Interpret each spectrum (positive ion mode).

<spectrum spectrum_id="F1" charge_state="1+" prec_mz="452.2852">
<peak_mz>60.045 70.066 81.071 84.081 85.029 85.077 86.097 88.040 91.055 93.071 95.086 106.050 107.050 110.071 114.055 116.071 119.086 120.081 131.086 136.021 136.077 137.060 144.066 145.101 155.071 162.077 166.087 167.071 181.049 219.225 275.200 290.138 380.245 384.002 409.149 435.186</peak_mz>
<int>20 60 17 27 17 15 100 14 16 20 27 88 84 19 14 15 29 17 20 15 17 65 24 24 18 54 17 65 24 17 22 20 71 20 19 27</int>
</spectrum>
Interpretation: Low-mass fragments fit 166.087 C9H12NO2+, 162.077 C6H12NO4+, 155.071 C8H11O3+, 144.066 C6H10NO3+, 136.077 C8H10NO+, 131.086 C10H11+, 120.081 C8H10N+, 119.086 C9H11+, 116.071 C5H10NO2+, 114.055 C5H8NO2+, 110.071 C5H8N3+, 107.050 C7H7O+, 106.050 C3H8NO3+, 95.086 C7H11+, 93.071 C7H9+, 91.055 C7H7+, 88.040 C3H6NO2+, 86.097 C5H12N+, 85.077 C4H9N2+, 85.029 C4H5O2+, 84.081 C5H10N+, 81.071 C6H9+, 70.066 C4H8N+, 60.045 C2H6NO+. Ranked ion formulas (unconfirmed): C21H42NO9+ (75% of fragment height). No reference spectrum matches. It comes off at 475 s.

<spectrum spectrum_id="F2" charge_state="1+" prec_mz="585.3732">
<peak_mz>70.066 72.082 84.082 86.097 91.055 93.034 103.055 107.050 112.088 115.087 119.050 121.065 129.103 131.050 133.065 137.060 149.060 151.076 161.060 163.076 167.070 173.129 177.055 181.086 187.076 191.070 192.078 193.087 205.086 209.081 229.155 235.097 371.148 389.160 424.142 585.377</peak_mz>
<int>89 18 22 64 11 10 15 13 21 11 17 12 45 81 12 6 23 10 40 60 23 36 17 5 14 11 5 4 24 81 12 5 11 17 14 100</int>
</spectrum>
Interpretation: Low-mass fragments fit 173.129 C8H17N2O2+, 151.076 C9H11O2+, 133.065 C9H9O+, 129.103 C6H13N2O+, 121.065 C8H9O+, 115.087 C5H11N2O+, 112.088 C5H10N3+, 107.050 C7H7O+, 103.055 C8H7+, 93.034 C6H5O+, 91.055 C7H7+, 86.097 C5H12N+, 84.082 C5H10N+, 72.082 C4H10N+. No formula scored well. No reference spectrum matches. It comes off at 451 s.

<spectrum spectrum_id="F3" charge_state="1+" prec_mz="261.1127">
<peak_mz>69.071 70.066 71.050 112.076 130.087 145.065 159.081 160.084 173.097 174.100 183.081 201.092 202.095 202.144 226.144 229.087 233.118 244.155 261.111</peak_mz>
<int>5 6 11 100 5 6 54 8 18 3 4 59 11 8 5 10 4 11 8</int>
<assignment>"C5H9+" "" "C4H7O+" "" "" "C10H9O+" "C11H11O+" "" "C12H13O+ (loss of C3H4O3)" "" "C13H11O+ (loss of C2H6O3)" "C13H13O2+ (loss of C2H4O2)" "" "" "" "C14H13O3+ (loss of CH4O)" "" "" "C15H17O4+ (precursor)"</assignment>
</spectrum>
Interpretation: Composition C15H17O4+; not identified further. Confidence 0.97. It comes off at 445 s.

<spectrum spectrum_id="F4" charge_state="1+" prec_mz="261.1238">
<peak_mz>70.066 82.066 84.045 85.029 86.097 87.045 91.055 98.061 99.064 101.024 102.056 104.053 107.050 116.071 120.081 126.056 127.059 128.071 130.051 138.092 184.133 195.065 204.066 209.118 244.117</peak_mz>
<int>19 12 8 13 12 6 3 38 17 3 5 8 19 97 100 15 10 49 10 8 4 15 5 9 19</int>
<assignment>"C4H8N+" "C5H8N+" "C4H6NO+" "C4H5O2+" "C5H12N+" "C4H7O2+" "" "C5H8NO+" "" "" "C4H8NO2+" "" "C7H7O+" "C5H10NO2+" "C8H10N+" "C6H8NO2+" "" "C6H10NO2+" "C5H8NO3+" "C8H12NO+" "" "" "C11H10NO3+ (loss of C3H7N)" "" ""</assignment>
</spectrum>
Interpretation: Likely formula C14H16N2O3 ([M+H]+, ion C14H17N2O3+). Confidence 0.88. It comes off at 423 s.

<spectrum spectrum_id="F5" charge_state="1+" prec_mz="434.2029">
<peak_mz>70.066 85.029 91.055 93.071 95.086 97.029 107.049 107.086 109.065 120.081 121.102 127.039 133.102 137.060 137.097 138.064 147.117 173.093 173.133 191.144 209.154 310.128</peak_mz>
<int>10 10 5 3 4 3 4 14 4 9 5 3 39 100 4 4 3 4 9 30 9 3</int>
<assignment>"" "C4H5O2+" "C7H7+" "" "" "" "C7H7O+" "C8H11+" "" "" "C9H13+" "" "C10H13+" "C8H9O2+" "" "" "" "" "C13H17+" "C13H19O+" "C13H21O2+" ""</assignment>
</spectrum>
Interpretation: Likely formula C19H28O10 ([M+NH4]+, ion C19H32NO10+). Confidence 0.81. It comes off at 487 s.

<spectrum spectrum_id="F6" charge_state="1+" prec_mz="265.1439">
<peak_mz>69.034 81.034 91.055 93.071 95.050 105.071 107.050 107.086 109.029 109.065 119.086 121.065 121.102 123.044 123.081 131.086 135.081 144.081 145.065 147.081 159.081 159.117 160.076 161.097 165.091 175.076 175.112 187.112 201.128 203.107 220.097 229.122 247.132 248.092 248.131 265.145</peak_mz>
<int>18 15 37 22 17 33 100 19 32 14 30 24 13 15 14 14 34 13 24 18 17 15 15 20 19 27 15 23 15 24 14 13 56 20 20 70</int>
<assignment>"C4H5O+" "C5H5O+" "C7H7+" "C7H9+" "C6H7O+" "C8H9+" "C7H7O+" "C8H11+" "C6H5O2+" "C7H9O+" "C9H11+" "C8H9O+" "C9H13+" "C7H7O2+" "C8H11O+" "C10H11+" "C9H11O+" "" "C10H9O+" "C10H11O+" "C11H11O+" "C12H15+" "" "C11H13O+" "C10H13O2+" "C11H11O2+ (loss of C4H10O2)" "C12H15O+ (loss of C3H6O3)" "C13H15O+ (loss of C2H6O3)" "C14H17O+ (loss of CH2O2 + H2O)" "C13H15O2+ (loss of C2H6O2)" "" "" "" "" "" "C15H21O4+ (precursor)"</assignment>
</spectrum>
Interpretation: Likely formula C15H20O4 ([M+H]+, ion C15H21O4+). Confidence 0.85. It comes off at 453 s.

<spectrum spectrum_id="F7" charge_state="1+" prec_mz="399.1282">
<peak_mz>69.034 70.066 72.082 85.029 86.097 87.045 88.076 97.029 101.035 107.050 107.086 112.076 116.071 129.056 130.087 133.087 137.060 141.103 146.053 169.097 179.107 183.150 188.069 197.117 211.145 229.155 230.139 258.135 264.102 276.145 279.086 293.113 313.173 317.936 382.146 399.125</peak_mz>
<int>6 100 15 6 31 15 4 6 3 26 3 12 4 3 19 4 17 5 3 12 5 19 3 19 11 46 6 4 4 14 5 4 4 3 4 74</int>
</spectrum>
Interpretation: Low-mass fragments fit 130.087 C6H12NO2+, 112.076 C6H10NO+, 107.050 C7H7O+, 97.029 C5H5O2+, 87.045 C4H7O2+, 86.097 C5H12N+, 85.029 C4H5O2+, 72.082 C4H10N+, 69.034 C4H5O+. Ranked ion formulas (unconfirmed): C12H24N4O9P+ (83% of fragment height). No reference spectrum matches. It comes off at 453 s.

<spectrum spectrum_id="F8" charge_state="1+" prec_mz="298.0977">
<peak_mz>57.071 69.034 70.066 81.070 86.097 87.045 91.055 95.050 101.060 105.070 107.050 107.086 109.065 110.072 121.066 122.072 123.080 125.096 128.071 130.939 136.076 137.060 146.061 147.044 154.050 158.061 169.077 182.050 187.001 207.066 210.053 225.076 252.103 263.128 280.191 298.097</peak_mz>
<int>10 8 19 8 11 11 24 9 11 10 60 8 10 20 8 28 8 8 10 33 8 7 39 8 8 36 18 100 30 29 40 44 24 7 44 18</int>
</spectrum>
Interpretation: Low-mass fragments fit 158.061 C10H8NO+, 154.050 C7H8NO3+, 136.076 C8H10NO+, 128.071 C6H10NO2+, 125.096 C8H13O+, 122.072 C6H8N3+, 121.066 C8H9O+, 110.072 C5H8N3+, 109.065 C7H9O+, 107.086 C8H11+, 107.050 C7H7O+, 105.070 C8H9+, 101.060 C5H9O2+, 95.050 C6H7O+, 91.055 C7H7+, 87.045 C4H7O2+, 86.097 C5H12N+, 81.070 C6H9+, 69.034 C4H5O+, 57.071 C4H9+. No formula scored well. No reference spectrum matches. It comes off at 462 s.

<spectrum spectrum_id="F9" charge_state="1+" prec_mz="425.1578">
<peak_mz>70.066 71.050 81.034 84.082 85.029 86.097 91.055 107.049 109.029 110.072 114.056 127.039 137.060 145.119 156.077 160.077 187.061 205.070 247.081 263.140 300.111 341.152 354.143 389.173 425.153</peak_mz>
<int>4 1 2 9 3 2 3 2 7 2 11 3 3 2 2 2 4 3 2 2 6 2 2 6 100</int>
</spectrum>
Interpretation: Low-mass fragments fit 156.077 C6H10N3O2+, 127.039 C6H7O3+, 114.056 C5H8NO2+, 110.072 C5H8N3+, 109.029 C6H5O2+, 107.049 C7H7O+, 91.055 C7H7+, 86.097 C5H12N+, 85.029 C4H5O2+, 84.082 C5H10N+, 81.034 C5H5O+, 70.066 C4H8N+. Ranked ion formulas (unconfirmed): C20H21N6O5+ (86% of fragment height). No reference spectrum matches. It comes off at 442 s.

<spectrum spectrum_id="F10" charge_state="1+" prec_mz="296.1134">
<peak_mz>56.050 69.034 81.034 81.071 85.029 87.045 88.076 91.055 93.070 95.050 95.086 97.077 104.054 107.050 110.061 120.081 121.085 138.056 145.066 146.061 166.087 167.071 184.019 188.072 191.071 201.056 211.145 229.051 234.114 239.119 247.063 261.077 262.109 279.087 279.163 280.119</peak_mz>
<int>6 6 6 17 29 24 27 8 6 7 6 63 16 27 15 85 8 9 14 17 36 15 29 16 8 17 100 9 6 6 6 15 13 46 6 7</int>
<assignment>"C3H6N+" "C4H5O+" "C5H5O+" "C6H9+" "C4H5O2+" "C4H7O2+" "C4H10NO+" "C7H7+" "C7H9+" "C6H7O+" "C7H11+" "" "" "C7H7O+" "C6H8NO+" "C8H10N+" "" "C7H8NO2+" "C10H9O+" "C9H8NO+" "C9H12NO2+" "C9H11O3+" "" "C11H10NO2+" "C11H11O3+" "C12H9O3+ (loss of C2H9NO3)" "" "C13H9O4+ (loss of CH9NO2)" "C13H16NO3+ (loss of CH2O3)" "" "" "C14H13O5+ (loss of H2O + NH3)" "" "" "" ""</assignment>
</spectrum>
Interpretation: Ion formula probably C14H18NO6+. Confidence 0.84. It comes off at 486 s.

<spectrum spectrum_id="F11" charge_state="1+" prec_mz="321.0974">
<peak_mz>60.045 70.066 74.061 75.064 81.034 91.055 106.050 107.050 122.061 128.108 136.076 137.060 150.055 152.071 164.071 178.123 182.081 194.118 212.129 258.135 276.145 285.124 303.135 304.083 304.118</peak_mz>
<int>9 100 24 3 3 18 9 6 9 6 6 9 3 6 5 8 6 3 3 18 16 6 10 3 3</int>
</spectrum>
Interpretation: Low-mass fragments fit 152.071 C8H10NO2+, 136.076 C8H10NO+, 128.108 C7H14NO+, 122.061 C7H8NO+, 107.050 C7H7O+, 106.050 C3H8NO3+, 91.055 C7H7+, 74.061 C3H8NO+. No formula scored well. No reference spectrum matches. It comes off at 469 s.

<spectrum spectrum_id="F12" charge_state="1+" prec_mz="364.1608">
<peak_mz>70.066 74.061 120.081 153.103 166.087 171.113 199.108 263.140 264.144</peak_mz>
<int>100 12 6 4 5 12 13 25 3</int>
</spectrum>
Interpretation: Low-mass fragments fit 171.113 C8H15N2O2+, 120.081 C8H10N+, 74.061 C3H8NO+, 70.066 C4H8N+. No formula scored well. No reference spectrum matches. It comes off at 444 s.

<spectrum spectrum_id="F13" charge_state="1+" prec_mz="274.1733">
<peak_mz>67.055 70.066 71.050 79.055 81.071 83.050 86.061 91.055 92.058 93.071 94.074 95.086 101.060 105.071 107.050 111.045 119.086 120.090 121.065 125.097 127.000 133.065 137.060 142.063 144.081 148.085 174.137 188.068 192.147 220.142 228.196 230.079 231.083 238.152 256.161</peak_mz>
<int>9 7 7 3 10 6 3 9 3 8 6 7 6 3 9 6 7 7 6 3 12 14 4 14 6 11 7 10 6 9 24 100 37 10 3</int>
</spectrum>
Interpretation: Ion formula probably C14H25O5+. The selected precursor is its M+1 isotope peak. It comes off at 502 s.

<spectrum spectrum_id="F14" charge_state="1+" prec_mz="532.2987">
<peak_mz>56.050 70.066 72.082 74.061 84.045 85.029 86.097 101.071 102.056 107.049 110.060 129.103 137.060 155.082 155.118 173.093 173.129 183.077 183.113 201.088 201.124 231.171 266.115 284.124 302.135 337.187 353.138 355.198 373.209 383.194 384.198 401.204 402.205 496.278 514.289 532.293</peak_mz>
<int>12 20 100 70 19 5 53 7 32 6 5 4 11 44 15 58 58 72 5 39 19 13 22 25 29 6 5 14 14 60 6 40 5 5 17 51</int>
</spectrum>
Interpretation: Low-mass fragments fit 173.129 C8H17N2O2+, 173.093 C7H13N2O3+, 155.082 C7H11N2O2+, 110.060 C6H8NO+, 107.049 C7H7O+, 102.056 C4H8NO2+, 101.071 C4H9N2O+, 86.097 C5H12N+, 85.029 C4H5O2+, 84.045 C4H6NO+, 74.061 C3H8NO+, 72.082 C4H10N+. Ranked ion formulas (unconfirmed): C23H42N5O9+ (82% of fragment height). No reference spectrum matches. It comes off at 476 s.

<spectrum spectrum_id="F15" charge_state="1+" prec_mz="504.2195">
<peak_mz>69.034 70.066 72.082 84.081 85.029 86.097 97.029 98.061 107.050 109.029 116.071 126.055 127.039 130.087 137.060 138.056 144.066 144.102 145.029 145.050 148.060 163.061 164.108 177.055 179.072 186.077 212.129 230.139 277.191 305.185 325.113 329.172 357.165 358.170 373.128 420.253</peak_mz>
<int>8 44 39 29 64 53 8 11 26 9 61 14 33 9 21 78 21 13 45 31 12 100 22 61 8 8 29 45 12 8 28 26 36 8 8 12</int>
<assignment>"C4H5O+" "C4H8N+" "C4H10N+" "C5H10N+" "C4H5O2+" "C5H12N+" "C5H5O2+" "C5H8NO+" "C7H7O+" "C6H5O2+" "C5H10NO2+" "C6H8NO2+" "C6H7O3+" "C6H12NO2+" "C8H9O2+" "C7H8NO2+" "C6H10NO3+" "C7H14NO2+" "C9H5O2+" "C6H9O4+" "C5H10NO4+" "C6H11O5+" "C10H14NO+" "C10H9O3+" "C10H11O3+" "C8H12NO4+" "C11H18NO3+" "C11H20NO4+" "" "" "" "C15H25N2O6+" "" "" "" ""</assignment>
</spectrum>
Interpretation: Likely formula C21H33N3O11 ([M+H]+, ion C21H34N3O11+). Class: Carboxylic acids and derivatives. A better scan would help confirm this. Confidence 0.85. It comes off at 437 s.
Chance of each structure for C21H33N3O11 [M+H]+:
11% CC(=O)NC1C2OCC(O2)C(O)C1OC(C)C(=O)NC(C(=O)NC(CCC(=O)O)C(=O)O)C(C)C (in silico)
89% something else

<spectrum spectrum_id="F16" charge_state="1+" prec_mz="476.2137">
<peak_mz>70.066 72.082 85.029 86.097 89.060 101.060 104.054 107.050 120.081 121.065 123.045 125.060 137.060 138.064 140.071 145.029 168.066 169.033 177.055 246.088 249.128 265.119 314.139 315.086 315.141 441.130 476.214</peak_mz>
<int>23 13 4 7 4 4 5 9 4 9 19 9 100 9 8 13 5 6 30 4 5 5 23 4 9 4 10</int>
<assignment>"" "" "C4H5O2+" "" "" "" "" "C7H7O+" "" "C8H9O+" "C7H7O2+" "C7H9O2+" "C8H9O2+" "" "" "C9H5O2+" "C8H10NO3+" "" "C10H9O3+" "" "" "" "" "" "" "" "C21H34NO11+ (precursor)"</assignment>
</spectrum>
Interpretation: Ion formula probably C21H34NO11+. Confidence 0.83. It comes off at 461 s.

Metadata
Organism or sample type: Cyrtopodium glutiniferum
Instrument: Q Exactive Plus
Preparation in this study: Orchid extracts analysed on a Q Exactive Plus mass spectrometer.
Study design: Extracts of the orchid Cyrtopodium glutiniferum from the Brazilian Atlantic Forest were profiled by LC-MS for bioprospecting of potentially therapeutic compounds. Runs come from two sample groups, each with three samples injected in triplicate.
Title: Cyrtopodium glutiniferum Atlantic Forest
